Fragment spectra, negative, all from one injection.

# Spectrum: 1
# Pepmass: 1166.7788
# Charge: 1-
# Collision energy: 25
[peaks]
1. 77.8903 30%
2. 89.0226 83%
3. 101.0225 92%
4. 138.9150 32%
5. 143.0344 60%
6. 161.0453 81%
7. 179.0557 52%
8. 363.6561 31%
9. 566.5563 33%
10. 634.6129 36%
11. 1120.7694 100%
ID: Ion formula probably C60H112NO20-. A better scan would help confirm this. Some main peaks are unassigned, so the spectrum may be mixed. Retention time: 11.8 min.

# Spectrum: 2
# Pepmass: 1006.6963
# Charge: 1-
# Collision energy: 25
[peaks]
1. 89.0229 34%
2. 101.0230 41%
3. 113.0233 30%
4. 119.0335 16%
5. 143.0340 17% <C6H7O4->
6. 149.0443 7%
7. 161.0451 18% <C6H9O5->
8. 179.0548 18%
9. 229.8355 6%
10. 646.6134 23% <C42H80NO3->
11. 790.6599 8%
12. 808.6719 12%
13. 970.7181 100% <C54H100NO13->
14. 1006.6938 50% <C54H101ClNO13- (precursor)>
ID: Ion C54H101ClNO13-, likely [M+Cl]- of C54H101NO13; structure open. Estimated probability 0.87. Retention time: 11.5 min.

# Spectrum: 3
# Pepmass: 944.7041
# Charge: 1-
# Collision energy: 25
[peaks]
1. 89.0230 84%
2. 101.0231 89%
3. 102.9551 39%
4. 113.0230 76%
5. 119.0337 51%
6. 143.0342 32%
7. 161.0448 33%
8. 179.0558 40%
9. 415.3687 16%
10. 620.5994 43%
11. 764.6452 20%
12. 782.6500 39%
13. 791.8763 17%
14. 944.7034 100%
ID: Ion formula C52H98NO13-; adduct and structure open. Retention time: 11.6 min.

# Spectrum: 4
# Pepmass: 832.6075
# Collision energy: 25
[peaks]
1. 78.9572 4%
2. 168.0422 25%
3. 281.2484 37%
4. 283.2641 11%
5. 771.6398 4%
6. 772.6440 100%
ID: Ion formula probably C45H87NO10P-. A better scan would help confirm this. Some main peaks are unassigned, so the spectrum may be mixed. The spectrum may be mixed. Retention time: 11.7 min.

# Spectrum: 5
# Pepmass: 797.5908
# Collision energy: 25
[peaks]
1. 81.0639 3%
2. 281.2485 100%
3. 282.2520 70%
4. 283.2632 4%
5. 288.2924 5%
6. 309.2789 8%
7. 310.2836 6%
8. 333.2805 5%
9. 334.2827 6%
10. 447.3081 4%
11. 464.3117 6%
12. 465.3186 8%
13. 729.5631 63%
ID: Ion formula C45H83NO8P-; adduct and structure open. What was isolated is the M+1 isotope of that ion. The spectrum may be mixed. Retention time: 11.5 min.

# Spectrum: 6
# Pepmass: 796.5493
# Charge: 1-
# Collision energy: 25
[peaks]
1. 281.2486 100% <C18H33O2->
2. 309.2801 5% <C20H37O2->
3. 333.2795 4%
4. 446.3031 4%
5. 464.3151 8% <C23H47NO6P->
6. 728.5597 38% <C41H79NO7P->
ID: Ion formula probably C42H80NNaO9P-. Another ion of the same compound would help confirm this. Estimated probability 0.52. Retention time: 11.5 min.

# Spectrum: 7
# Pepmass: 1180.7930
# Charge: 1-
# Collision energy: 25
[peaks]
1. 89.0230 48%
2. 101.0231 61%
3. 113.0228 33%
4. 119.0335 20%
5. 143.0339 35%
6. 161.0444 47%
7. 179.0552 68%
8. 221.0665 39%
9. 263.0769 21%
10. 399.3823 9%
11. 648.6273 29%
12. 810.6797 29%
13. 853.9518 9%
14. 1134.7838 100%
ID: Ion formula C61H114NO20-; adduct and structure open. Retention time: 11.6 min.

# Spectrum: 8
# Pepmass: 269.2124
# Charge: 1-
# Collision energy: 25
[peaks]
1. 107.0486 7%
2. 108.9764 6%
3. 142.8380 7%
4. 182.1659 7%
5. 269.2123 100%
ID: Ion formula probably C16H29O3-. A better scan would help confirm this. Retention time: 11.8 min.

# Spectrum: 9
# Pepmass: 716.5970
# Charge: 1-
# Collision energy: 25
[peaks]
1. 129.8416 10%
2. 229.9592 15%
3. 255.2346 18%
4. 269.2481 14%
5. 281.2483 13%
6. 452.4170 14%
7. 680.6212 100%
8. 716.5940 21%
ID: Neutral losses: HCl to 680.6212. Tentative formulas, best first: C42H83ClNO5- (score 0.16, explains 53%). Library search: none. Retention time: 11.8 min.

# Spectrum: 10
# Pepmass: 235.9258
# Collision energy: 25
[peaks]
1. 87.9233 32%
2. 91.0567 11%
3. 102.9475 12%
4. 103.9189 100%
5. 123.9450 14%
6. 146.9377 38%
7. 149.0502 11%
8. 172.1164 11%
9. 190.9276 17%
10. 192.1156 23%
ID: Likely inorganic or metal-containing ion. Estimated probability 0.80. Retention time: 11.6 min.

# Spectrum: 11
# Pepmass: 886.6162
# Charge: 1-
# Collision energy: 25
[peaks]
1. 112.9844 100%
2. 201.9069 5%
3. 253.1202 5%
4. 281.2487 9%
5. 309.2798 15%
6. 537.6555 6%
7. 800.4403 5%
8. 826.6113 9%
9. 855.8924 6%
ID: Ion formula probably C46H90NNaO11P-. Another ion of the same compound would help confirm this. Retention time: 11.6 min.

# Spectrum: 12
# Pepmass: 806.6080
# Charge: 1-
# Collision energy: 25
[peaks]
1. 255.2329 9% <C16H31O2->
2. 283.2636 3%
3. 313.2911 3%
4. 357.2800 100% <C24H37O2->
5. 357.3260 4%
6. 466.3287 12%
7. 746.5726 5%
8. 806.6071 27% <C47H85NO7P- (precursor)>
ID: Probably PE O-42:5, C47H86NO7P, as [M-H]-. Estimated probability 0.73. Retention time: 11.6 min.

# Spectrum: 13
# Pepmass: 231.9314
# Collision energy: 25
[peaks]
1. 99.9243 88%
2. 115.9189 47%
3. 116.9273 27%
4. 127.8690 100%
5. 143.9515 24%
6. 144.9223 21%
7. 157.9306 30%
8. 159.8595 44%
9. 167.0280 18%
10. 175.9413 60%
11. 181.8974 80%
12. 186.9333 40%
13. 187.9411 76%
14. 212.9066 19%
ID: Likely inorganic or metal-containing ion. Estimated probability 0.80. Retention time: 11.8 min.

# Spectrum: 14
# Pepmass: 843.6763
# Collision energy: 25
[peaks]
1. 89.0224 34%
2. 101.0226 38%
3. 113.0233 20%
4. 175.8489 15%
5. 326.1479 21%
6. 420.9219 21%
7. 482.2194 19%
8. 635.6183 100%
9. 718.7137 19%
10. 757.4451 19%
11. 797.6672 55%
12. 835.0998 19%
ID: Ion formula C48H92NO10-; adduct and structure open. What was isolated is the M+1 isotope of that ion. Retention time: 11.8 min.

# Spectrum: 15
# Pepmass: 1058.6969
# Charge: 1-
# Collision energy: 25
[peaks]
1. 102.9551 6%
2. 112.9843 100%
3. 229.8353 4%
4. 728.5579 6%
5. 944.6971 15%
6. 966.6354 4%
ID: Ion formula probably C54H101NNaO17-. Another ion of the same compound would help confirm this. Retention time: 11.6 min.

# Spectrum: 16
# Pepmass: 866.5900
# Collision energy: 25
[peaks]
1. 112.9843 8%
2. 152.9947 14%
3. 163.9853 4%
4. 281.2485 100% <C18H33O2->
5. 282.2503 5%
6. 309.2807 13% <C20H37O2->
7. 339.3266 11% <C22H43O2->
8. 466.3299 7%
9. 475.3185 13%
10. 544.2634 5%
11. 602.3433 13% <C28H54NNaO9P->
12. 730.5759 67% <C41H81NO7P->
13. 798.5606 9% <C42H82NNaO9P->
14. 866.5872 25% <C46H86NNaO10P- (precursor)>
ID: Probably PS 40:1, C46H88NO10P, as [M+Na-2H]-. Another ion of the same compound would help confirm this. Estimated probability 0.82. The spectrum may be mixed. Retention time: 11.7 min.

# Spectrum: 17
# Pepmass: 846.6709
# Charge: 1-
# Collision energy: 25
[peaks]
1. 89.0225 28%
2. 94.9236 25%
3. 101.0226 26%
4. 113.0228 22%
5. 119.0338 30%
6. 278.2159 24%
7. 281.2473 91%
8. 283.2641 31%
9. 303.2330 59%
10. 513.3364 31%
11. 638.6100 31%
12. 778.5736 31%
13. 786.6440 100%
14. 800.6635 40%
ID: Ion formula probably C47H92NO11-. A better scan would help confirm this. Retention time: 11.5 min.

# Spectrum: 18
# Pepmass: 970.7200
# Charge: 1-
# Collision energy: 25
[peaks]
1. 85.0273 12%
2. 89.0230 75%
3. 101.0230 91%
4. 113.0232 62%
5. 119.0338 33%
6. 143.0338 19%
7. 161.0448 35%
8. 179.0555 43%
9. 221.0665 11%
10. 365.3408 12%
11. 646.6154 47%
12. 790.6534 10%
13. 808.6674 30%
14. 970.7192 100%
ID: Ion formula C54H100NO13-; adduct and structure open. Retention time: 11.5 min.

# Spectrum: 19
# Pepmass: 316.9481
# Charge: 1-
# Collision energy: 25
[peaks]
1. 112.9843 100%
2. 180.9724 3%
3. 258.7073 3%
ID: Likely inorganic or metal-containing ion. Estimated probability 0.65. Retention time: 11.7 min.

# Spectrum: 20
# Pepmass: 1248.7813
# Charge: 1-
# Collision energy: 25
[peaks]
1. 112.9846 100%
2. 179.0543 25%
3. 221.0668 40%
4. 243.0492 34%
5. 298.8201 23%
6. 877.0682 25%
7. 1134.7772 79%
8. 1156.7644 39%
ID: Ion formula probably C62H115NNaO22-. Another ion of the same compound would help confirm this. Retention time: 11.6 min.

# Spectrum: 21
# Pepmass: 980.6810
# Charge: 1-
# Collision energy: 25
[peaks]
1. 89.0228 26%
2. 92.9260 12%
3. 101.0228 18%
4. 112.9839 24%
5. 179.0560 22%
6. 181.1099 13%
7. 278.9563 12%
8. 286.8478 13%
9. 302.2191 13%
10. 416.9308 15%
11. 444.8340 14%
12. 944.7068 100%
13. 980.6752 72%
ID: Ion formula probably C52H99ClNO13-. Another ion of the same compound would help confirm this. Retention time: 11.6 min.

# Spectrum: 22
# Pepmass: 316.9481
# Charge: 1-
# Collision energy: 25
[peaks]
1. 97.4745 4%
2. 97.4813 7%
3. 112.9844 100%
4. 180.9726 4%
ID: Likely inorganic or metal-containing ion. A better scan would help confirm this. Estimated probability 0.78. Retention time: 11.8 min.

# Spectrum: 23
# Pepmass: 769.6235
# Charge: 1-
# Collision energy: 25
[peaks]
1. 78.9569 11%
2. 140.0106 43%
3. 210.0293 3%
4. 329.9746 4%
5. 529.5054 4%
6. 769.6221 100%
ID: Ion formula probably C44H86N2O6P-. A better scan would help confirm this. Retention time: 11.8 min.

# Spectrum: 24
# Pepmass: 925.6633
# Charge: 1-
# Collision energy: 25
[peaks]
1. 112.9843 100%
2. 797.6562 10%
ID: Ion formula C49H95N2NaO10P-; adduct and structure open. Another ion of the same compound would help confirm this. Retention time: 11.6 min.

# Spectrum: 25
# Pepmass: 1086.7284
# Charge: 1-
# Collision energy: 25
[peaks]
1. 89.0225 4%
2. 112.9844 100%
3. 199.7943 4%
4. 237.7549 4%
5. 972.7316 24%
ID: Ion formula C56H105NNaO17-; adduct and structure open. Another ion of the same compound would help confirm this. Retention time: 11.9 min.

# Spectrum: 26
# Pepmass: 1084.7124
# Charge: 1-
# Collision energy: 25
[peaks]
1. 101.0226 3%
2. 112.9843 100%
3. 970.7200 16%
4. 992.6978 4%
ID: Ion formula C56H103NNaO17-; adduct and structure open. Another ion of the same compound would help confirm this. Retention time: 11.5 min.

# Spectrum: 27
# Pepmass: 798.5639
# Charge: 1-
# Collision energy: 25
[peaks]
1. 168.0424 8%
2. 281.2484 100% <C18H33O2->
3. 289.2966 3%
4. 309.2801 14% <C20H37O2->
5. 354.3833 4%
6. 466.3314 8% <C23H49NO6P->
7. 485.2307 3%
8. 538.6249 3%
9. 730.5744 39%
10. 738.5931 3%
ID: Probably PE O-36:1, C41H82NO7P, as [M-H+HCOONa]-. Another ion of the same compound would help confirm this. Estimated probability 0.82. Retention time: 11.8 min.

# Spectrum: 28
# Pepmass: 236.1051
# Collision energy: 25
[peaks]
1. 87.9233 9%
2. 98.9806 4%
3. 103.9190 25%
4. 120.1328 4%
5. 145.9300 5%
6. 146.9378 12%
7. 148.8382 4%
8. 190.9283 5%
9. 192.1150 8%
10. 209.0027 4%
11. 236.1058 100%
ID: Likely inorganic or metal-containing ion. Estimated probability 0.80. The spectrum may be mixed. Retention time: 11.7 min.

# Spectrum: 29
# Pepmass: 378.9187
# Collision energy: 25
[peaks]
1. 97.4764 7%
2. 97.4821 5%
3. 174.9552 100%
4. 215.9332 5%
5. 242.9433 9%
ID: Likely inorganic or metal-containing ion. A better scan would help confirm this. Estimated probability 0.78. Retention time: 11.8 min.

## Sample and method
Instrument: Thermo Q Exactive Orbitrap
Preparation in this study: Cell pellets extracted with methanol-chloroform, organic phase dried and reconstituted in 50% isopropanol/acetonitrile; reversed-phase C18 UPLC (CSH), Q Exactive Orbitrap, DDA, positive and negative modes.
Run type: pooled QC
Method: negative ion mode
Run details: sample source: Renal cancer cells (RCC4) Factor Value[Ion; material: Renal cancer cells (RCC4)
Dataset: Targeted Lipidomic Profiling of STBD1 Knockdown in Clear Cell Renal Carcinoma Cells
